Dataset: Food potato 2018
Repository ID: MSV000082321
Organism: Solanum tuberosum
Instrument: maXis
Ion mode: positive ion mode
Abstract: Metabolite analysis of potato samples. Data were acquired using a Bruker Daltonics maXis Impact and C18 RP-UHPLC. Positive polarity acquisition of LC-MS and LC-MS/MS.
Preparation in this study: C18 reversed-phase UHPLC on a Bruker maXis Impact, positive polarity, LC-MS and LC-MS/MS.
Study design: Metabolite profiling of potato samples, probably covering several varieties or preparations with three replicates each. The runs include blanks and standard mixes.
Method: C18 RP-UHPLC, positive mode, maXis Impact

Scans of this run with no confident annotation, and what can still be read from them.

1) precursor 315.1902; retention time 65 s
315.1905, 100 (C15H27N2O5+ (precursor)); 237.1590, 39 (C13H21N2O2+ loss of C2H6O3); 297.1796, 26 (C15H25N2O4+ loss of H2O);
137.1061, 23 (C8H13N2+); 223.1429, 15 (C12H19N2O2+ loss of C3H8O3); 179.1169, 15 (C10H15N2O+);
279.1692, 13 (C15H23N2O3+ loss of 2 H2O); 267.1692, 12 (C14H23N2O3+ loss of CH4O2); 123.0907, 11 (C7H11N2+);
197.1275, 10 (C10H17N2O2+); 121.0645, 6 (C8H9O+); 151.1219, 5 (C9H15N2+);
236.0908, 5; 167.1172, 5 (C9H15N2O+); 215.1398, 4;
253.1526, 4 (C13H21N2O3+ loss of C2H6O2); 208.0963, 4; 238.1627, 4;
251.1747, 3 (C14H23N2O2+ loss of CH2O2 + H2O); 224.1503, 2; 149.1056, 2 (C9H13N2+);
298.1796, 2; 153.1003, 2 (C8H13N2O+); 260.0882, 2;
278.1038, 2; 138.1080, 2; 177.1014, 2;
313.1722, 2; 250.1056, 2; 268.1717, 2;
124.0980, 2; 135.0884, 2; 161.1071, 2;
255.1336, 1; 180.1020, 1; 164.1066, 1
Interpretation: C15H27N2O5+; most likely C15H26N2O5 as [M+H]+. No structure assigned.

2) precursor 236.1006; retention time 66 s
190.0963, 100 (C10H12N3O+ loss of CH2O2); 162.1019, 84 (C9H12N3+ loss of C2H2O3); 125.0701, 63 (C6H9N2O+);
236.0987, 42 (C11H14N3O3+ (precursor)); 175.0614, 29; 146.0586, 29 (C9H8NO+ loss of C2H6N2O2);
135.0903, 28; 218.0816, 27; 147.0651, 25;
148.0746, 25 (C9H10NO+ loss of C2H4N2O2); 107.0594, 24 (C6H7N2+); 147.0900, 20;
160.0985, 20; 172.0735, 19; 133.0752, 18 (C8H9N2+);
163.1209, 15; 161.1066, 14 (C10H13N2+ loss of CHNO3); 134.0583, 14 (C8H8NO+);
189.1380, 14; 175.0843, 13 (C10H11N2O+ loss of CH3NO2); 173.1060, 13;
109.0747, 13 (C6H9N2+); 159.0896, 13 (C10H11N2+ loss of CH3NO3); 176.0676, 13;
149.1047, 12; 121.0644, 12 (C8H9O+); 145.0750, 11 (C9H9N2+ loss of C2H5NO3);
118.0628, 11 (C8H8N+); 200.0708, 11; 191.0872, 11;
146.0798, 10; 120.0812, 10 (C8H10N+); 189.1034, 10;
234.1208, 9; 171.0897, 9; 133.0511, 9
Interpretation: Ion formula probably C11H14N3O3+. This scan alone may not settle the call.

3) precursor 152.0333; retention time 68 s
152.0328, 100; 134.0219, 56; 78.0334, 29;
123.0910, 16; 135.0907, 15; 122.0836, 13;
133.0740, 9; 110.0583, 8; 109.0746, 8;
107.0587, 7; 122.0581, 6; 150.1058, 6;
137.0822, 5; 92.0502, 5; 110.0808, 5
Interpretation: Ion formula probably C7H6NO3+.

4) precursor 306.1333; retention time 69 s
219.0646, 100 (C12H11O4+ loss of C4H9NO); 147.0432, 35 (C9H7O2+); 173.0586, 28 (C11H9O2+);
199.1433, 19; 201.0544, 15 (C12H9O3+); 177.0540, 11 (C10H9O3+);
220.0678, 11; 191.0700, 10 (C11H11O3+); 236.1033, 10;
181.1335, 10; 111.0438, 9 (C6H7O2+); 135.0427, 8 (C8H7O2+);
121.0639, 8 (C8H9O+); 163.0762, 7; 145.0652, 7 (C10H9O+);
149.0583, 6 (C9H9O2+); 190.0987, 5; 304.1585, 5;
70.0649, 4 (C4H8N+); 137.1066, 4; 174.0597, 4;
148.0494, 4; 109.0747, 3; 204.1097, 3;
218.1284, 3; 250.1195, 3; 163.1221, 3;
159.0436, 3; 135.0837, 3; 147.0872, 3;
133.0759, 3; 195.0753, 3; 203.0775, 3;
203.1148, 3; 189.1002, 3; 179.1184, 3
Interpretation: Ion formula probably C16H20NO5+.

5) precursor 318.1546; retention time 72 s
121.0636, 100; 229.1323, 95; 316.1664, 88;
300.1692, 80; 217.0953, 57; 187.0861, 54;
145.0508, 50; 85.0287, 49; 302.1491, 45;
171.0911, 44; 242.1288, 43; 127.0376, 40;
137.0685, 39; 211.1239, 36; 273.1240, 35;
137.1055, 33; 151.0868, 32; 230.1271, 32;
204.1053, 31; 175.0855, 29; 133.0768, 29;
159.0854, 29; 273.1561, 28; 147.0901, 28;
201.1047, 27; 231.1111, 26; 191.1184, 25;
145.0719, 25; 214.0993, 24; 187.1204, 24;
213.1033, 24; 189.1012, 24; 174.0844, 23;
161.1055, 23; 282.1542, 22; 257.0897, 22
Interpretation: Composition C14H24NO7+; not identified further. This scan alone may not settle the call.

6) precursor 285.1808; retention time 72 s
193.0968, 100; 285.1798, 95 (C14H25N2O4+ (precursor)); 267.1701, 61 (C14H23N2O3+ loss of H2O);
151.0861, 44 (C8H11N2O+); 211.1068, 36 (C10H15N2O3+ loss of C4H10O); 133.0751, 32 (C8H9N2+);
175.0856, 30; 249.1592, 27 (C14H21N2O2+ loss of 2 H2O); 201.1019, 24 (C12H13N2O+ loss of C2H12O3);
209.1291, 15 (C11H17N2O2+ loss of C3H8O2); 107.0599, 12 (C6H7N2+); 159.0909, 12;
123.0907, 12 (C7H11N2+); 194.0986, 11; 268.1726, 11;
229.1170, 10 (C10H17N2O4+ loss of C4H8); 135.0542, 10 (C7H7N2O+); 283.2013, 10;
283.1654, 9; 149.0706, 9 (C8H9N2O+); 135.0904, 8;
213.1230, 8 (C10H17N2O3+ loss of C4H8O); 177.1037, 7; 243.1485, 6;
207.1479, 6 (C12H19N2O+ loss of C2H6O3); 165.1016, 6 (C9H13N2O+); 147.0922, 6;
163.0880, 6; 265.1552, 6; 149.1078, 5 (C9H13N2+);
153.0657, 5 (C7H9N2O2+); 134.0810, 5; 152.0905, 4;
95.0597, 4 (C5H7N2+); 193.1706, 4 (C12H21N2+ loss of C2H4O4); 250.1656, 4
Interpretation: Ion formula probably C14H25N2O4+.

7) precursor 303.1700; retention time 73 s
105.0691, 100 (C8H9+); 303.1701, 39 (C17H23N2O3+ (precursor)); 213.1367, 20 (C14H17N2+ loss of C3H6O3);
106.0723, 10; 301.1842, 10; 219.0663, 6;
163.0828, 5; 103.0540, 5 (C8H7+); 175.0842, 4 (C10H11N2O+);
138.1282, 4; 135.0929, 4; 159.0895, 4;
139.1312, 4; 227.1185, 4; 79.0545, 3;
173.1072, 3; 161.1069, 3; 214.1368, 3;
212.1241, 3; 242.1353, 3; 175.1214, 3;
189.1035, 3; 109.0747, 3; 285.1553, 3;
133.0750, 3; 121.0753, 3; 285.1242, 3;
137.0696, 2; 284.1432, 2; 157.0771, 2;
145.0746, 2; 229.0958, 2; 199.1085, 2;
231.1113, 2; 211.1494, 2; 288.1366, 2
Interpretation: Ion formula probably C17H23N2O3+.

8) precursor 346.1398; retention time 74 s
111.0431, 100 (C6H7O2+); 146.0712, 65 (C8H8N3+); 240.1121, 30 (C14H14N3O+);
176.0813, 30 (C9H10N3O+); 174.0649, 25 (C9H8N3O+); 286.1178, 17 (C15H16N3O3+ loss of C2H4O2);
268.1057, 16 (C15H14N3O2+ loss of C2H6O3); 83.0490, 14 (C5H7O+); 344.1606, 14;
218.0897, 14 (C11H12N3O2+); 328.1259, 12 (C17H18N3O4+ loss of H2O); 200.0789, 12 (C11H10N3O+);
310.1187, 11 (C17H16N3O3+ loss of 2 H2O); 215.1231, 9; 148.0856, 9 (C8H10N3+);
256.1065, 9 (C14H14N3O2+ loss of C3H6O3); 346.1414, 9 (C17H20N3O5+ (precursor)); 241.1177, 8;
147.0734, 7; 225.0926, 7; 172.0852, 7 (C10H10N3+);
121.0646, 7 (C8H9O+); 134.0677, 7; 219.1111, 6 (C12H15N2O2+);
112.0471, 6; 119.0593, 6 (C7H7N2+); 226.0947, 6 (C13H12N3O+);
209.0898, 6 (C10H13N2O3+); 95.0478, 6 (C6H7O+); 159.0894, 6 (C10H11N2+);
344.2079, 6; 198.1004, 6 (C12H12N3+); 202.0976, 6;
188.0811, 5 (C10H10N3O+); 254.1303, 5; 173.0651, 5
Interpretation: C17H20N3O5+; most likely C17H19N3O5 as [M+H]+. No structure assigned.

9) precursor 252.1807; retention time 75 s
193.1322, 100 (C11H17N2O+ loss of CH5N3); 175.1218, 44 (C11H15N2+ loss of CH7N3O); 163.1216, 41 (C10H15N2+ loss of C2H7N3O);
159.0910, 26 (C10H11N2+ loss of C2H11N3O); 173.1067, 25 (C11H13N2+ loss of CH9N3O); 147.0900, 16;
163.0860, 14 (C9H11N2O+ loss of C3H11N3); 162.1131, 13; 151.0862, 13 (C8H11N2O+);
134.0839, 11; 135.0923, 11; 133.0744, 10 (C8H9N2+);
194.1344, 10; 161.1063, 10 (C10H13N2+ loss of C2H9N3O); 127.0400, 9;
192.1010, 9; 121.0757, 9 (C7H9N2+); 176.0715, 9;
189.1001, 9; 149.1084, 8; 148.0989, 8;
148.0735, 8; 145.0760, 7 (C9H9N2+); 122.0837, 7;
160.0977, 7; 146.0830, 6; 215.1156, 6;
181.0991, 6; 250.1587, 6; 94.0635, 6 (C6H8N+);
120.0790, 6 (C8H10N+); 175.0914, 6; 132.0684, 6;
190.0886, 6; 176.1215, 5; 191.1160, 5 (C11H15N2O+ loss of CH7N3)
Interpretation: C12H22N5O+; most likely C12H21N5O as [M+H]+. No structure assigned.

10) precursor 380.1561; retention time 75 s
321.1077, 100 (C15H17N2O6+ loss of CH5N3); 380.1565, 58 (C16H22N5O6+ (precursor)); 111.0432, 20 (C6H7O2+);
163.0502, 18 (C8H7N2O2+); 279.0612, 17 (C12H11N2O6+); 322.1086, 17;
160.0732, 15; 320.1241, 14 (C15H18N3O5+ loss of CH4N2O); 378.2047, 13;
205.0966, 13 (C11H13N2O2+); 303.0966, 12 (C15H15N2O5+ loss of CH7N3O); 132.0792, 11 (C9H10N+);
253.1564, 10; 293.1106, 10 (C14H17N2O5+ loss of C2H5N3O); 275.1019, 9 (C14H15N2O4+);
363.1290, 7 (C16H19N4O6+ loss of NH3); 219.1130, 7 (C12H15N2O2+); 148.0736, 6;
188.0677, 6; 214.0738, 6; 378.1210, 6;
378.1709, 6; 162.0872, 6 (C5H12N3O3+); 247.1055, 6 (C13H15N2O3+);
176.0680, 6; 127.0398, 6; 261.0475, 5;
203.1155, 5 (C12H15N2O+); 134.0963, 5 (C9H12N+); 231.1106, 5 (C13H15N2O2+);
277.1141, 5; 222.0754, 5 (C11H12NO4+); 239.1041, 5;
130.0477, 4; 364.1285, 4; 264.1434, 4
Interpretation: C16H22N5O6+; most likely C16H21N5O6 as [M+H]+. No structure assigned.

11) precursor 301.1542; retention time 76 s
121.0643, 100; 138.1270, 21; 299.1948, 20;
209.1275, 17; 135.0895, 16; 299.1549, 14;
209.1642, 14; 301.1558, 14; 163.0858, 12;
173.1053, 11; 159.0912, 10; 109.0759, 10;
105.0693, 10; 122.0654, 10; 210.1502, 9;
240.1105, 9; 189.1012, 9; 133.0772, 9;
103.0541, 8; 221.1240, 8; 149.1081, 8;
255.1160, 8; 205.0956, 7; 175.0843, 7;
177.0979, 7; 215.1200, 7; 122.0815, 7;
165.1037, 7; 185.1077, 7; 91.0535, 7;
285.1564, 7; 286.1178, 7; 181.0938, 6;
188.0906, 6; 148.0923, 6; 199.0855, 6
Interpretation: Fragments with one fitting formula: 138.1270 C9H16N+, 109.0759 C6H9N2+, 105.0693 C8H9+, 103.0541 C8H7+.

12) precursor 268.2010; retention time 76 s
181.1329, 100 (C10H17N2O+ loss of C4H9NO); 123.0908, 97 (C7H11N2+); 233.1653, 74 (C14H21N2O+ loss of H2O + NH3);
105.0694, 68 (C8H9+); 159.0909, 66; 251.1742, 57 (C14H23N2O2+ loss of NH3);
137.1056, 52 (C8H13N2+); 149.1056, 46 (C9H13N2+); 147.0907, 46;
177.1365, 43 (C11H17N2+ loss of C3H9NO2); 249.1590, 43; 165.1019, 40 (C9H13N2O+);
177.1020, 37; 163.1222, 37 (C10H15N2+); 133.0744, 35 (C8H9N2+);
251.1412, 35; 121.0716, 34; 163.0871, 30;
215.1531, 29 (C14H19N2+ loss of 2 H2O + NH3); 189.1372, 27 (C12H17N2+ loss of C2H9NO2); 122.0827, 26;
175.0871, 26; 160.0995, 25; 135.0910, 24;
149.0707, 24; 161.1064, 24; 268.2043, 23;
250.1900, 22 (C14H24N3O+ loss of H2O); 178.1081, 21; 176.1311, 20;
136.0756, 20 (C8H10NO+); 134.0799, 19; 191.1146, 19;
203.1179, 19; 193.0981, 18; 148.0981, 18
Interpretation: C14H26N3O2+; most likely C14H25N3O2 as [M+H]+. No structure assigned. This scan alone may not settle the call.

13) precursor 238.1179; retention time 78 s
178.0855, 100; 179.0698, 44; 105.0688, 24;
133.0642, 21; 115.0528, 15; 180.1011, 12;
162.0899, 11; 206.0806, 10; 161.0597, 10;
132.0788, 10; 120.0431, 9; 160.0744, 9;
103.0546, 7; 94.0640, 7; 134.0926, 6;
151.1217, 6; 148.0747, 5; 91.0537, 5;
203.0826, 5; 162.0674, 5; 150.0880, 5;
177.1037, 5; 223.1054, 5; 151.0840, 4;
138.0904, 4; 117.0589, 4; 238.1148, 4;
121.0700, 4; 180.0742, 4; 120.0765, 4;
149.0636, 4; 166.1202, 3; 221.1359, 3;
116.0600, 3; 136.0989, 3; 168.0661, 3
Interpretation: Formula candidates: C11H16N3O3+ 0.54. Top candidate: [M+H]+ of C11H15N3O3. Under C11H16N3O3+: fragments: 180.1011 C10H14NO2+, 179.0698 C10H11O3+, 178.0855 C10H12NO2+, 162.0899 C10H12NO+, 161.0597 C10H9O2+, 160.0744 C10H10NO+, 151.1217 C9H15N2+, 148.0747 C9H10NO+, 138.0904 C8H12NO+, 134.0926 C4H12N3O2+, 133.0642 C9H9O+, 132.0788 C9H10N+, 120.0431 C7H6NO+, 115.0528 C9H7+, 105.0688 C8H9+, 103.0546 C8H7+, 94.0640 C6H8N+, 91.0537 C7H7+.

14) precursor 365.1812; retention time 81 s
111.0430, 100 (C6H7O2+); 365.1792, 49 (C17H25N4O5+ (precursor)); 305.1599, 46 (C15H21N4O3+ loss of C2H4O2);
136.0749, 36 (C8H10NO+); 246.1109, 30 (C14H16NO3+); 196.0958, 24 (C10H14NO3+);
306.1325, 14 (C16H20NO5+ loss of CH5N3); 363.1591, 13; 228.1031, 11;
287.1488, 9 (C15H19N4O2+ loss of C2H6O3); 253.1535, 9 (C13H21N2O3+); 83.0491, 8 (C5H7O+);
163.1224, 8 (C10H15N2+); 288.1237, 7 (C16H18NO4+ loss of CH7N3O); 249.1235, 6 (C13H17N2O3+);
330.1469, 6; 217.1344, 6; 247.1149, 6;
178.0889, 5; 150.0912, 5 (C9H12NO+); 307.1377, 5;
345.1447, 5; 166.0856, 4 (C9H12NO2+); 186.0854, 4 (C7H12N3O3+);
270.1220, 4 (C15H16N3O2+ loss of C2H9NO3); 118.0630, 4 (C8H8N+); 253.1201, 4;
137.0780, 4; 216.1019, 4; 134.0584, 4;
175.0847, 4; 112.0468, 4; 276.1224, 4;
194.0815, 4; 220.1135, 4; 245.1271, 4
Interpretation: Ion formula probably C17H25N4O5+.

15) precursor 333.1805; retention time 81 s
105.0691, 100 (C8H9+); 333.1783, 56 (C18H25N2O4+ (precursor)); 331.1644, 39;
121.0679, 18; 201.1013, 14 (C12H13N2O+); 149.1058, 13 (C9H13N2+);
175.0864, 13 (C10H11N2O+); 231.1073, 12; 217.0978, 11;
249.1214, 10 (C13H17N2O3+ loss of C5H8O); 135.0894, 10; 203.1168, 10 (C12H15N2O+);
202.0988, 9; 219.1129, 9 (C12H15N2O2+); 163.1201, 9;
211.1071, 9 (C10H15N2O3+); 198.0762, 9 (C9H12NO4+); 258.1139, 9;
178.0864, 9 (C10H12NO2+); 273.1243, 9 (C15H17N2O3+ loss of C3H8O); 163.0839, 8;
205.0976, 8 (C11H13N2O2+); 229.0946, 8 (C13H13N2O2+); 106.0685, 8;
111.0454, 8; 170.0789, 8 (C8H12NO3+); 191.0792, 8 (C10H11N2O2+);
173.1047, 8 (C11H13N2+); 179.0832, 8 (C14H11+); 261.1245, 8;
317.1486, 8 (C17H21N2O4+ loss of CH4); 203.0833, 8 (C16H11+); 191.1136, 8;
190.0860, 8 (C11H12NO2+); 316.1627, 8; 161.1100, 7
Interpretation: Ion formula probably C18H25N2O4+. This scan alone may not settle the call.

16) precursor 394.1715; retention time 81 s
394.1722, 100 (C17H24N5O6+ (precursor)); 289.1178, 60 (C15H17N2O4+); 331.1393, 41 (C16H19N4O4+ loss of CH5NO2);
191.0811, 41 (C10H11N2O2+); 148.0751, 36 (C9H10NO+); 288.1326, 34 (C15H18N3O3+);
392.1807, 31; 392.2141, 20; 245.1280, 17 (C14H17N2O2+);
175.0847, 17 (C10H11N2O+); 146.0590, 17 (C9H8NO+); 243.1119, 17 (C14H15N2O2+);
335.1255, 15; 374.1726, 14; 303.1704, 13;
391.1957, 13; 305.1515, 13; 215.1147, 11;
376.1601, 11 (C17H22N5O5+ loss of H2O); 199.1110, 10 (C14H15O+); 174.0536, 10 (C10H8NO2+);
219.0737, 10; 162.0526, 10; 291.1295, 10;
377.1667, 10; 217.0968, 9 (C12H13N2O2+); 127.0367, 9;
376.1961, 9; 317.1125, 8 (C16H17N2O5+ loss of CH7N3O); 95.0594, 8 (C5H7N2+);
316.1301, 8 (C16H18N3O4+ loss of CH6N2O2); 203.0815, 8 (C11H11N2O2+); 375.1560, 8;
130.0958, 8 (C5H12N3O+); 137.0706, 8 (C7H9N2O+); 270.1185, 8 (C10H16N5O4+)
Interpretation: Ion formula probably C17H24N5O6+.
